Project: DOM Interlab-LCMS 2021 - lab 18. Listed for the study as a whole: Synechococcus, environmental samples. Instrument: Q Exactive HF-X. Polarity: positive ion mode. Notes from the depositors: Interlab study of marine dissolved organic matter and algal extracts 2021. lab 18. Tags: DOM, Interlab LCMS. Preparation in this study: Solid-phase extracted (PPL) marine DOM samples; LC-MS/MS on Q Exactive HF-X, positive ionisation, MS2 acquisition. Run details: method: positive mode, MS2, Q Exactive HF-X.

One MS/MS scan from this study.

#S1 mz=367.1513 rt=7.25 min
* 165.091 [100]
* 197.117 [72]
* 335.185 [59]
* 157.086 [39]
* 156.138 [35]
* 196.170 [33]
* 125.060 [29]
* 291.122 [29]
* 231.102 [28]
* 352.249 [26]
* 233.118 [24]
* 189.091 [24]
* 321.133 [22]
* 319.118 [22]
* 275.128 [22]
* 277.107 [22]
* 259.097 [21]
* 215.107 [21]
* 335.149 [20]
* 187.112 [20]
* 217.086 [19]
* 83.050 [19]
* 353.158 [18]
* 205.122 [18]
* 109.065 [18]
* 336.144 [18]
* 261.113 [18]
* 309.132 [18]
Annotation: Low-mass fragments fit 109.065 C7H9O+, 83.050 C5H7O+.
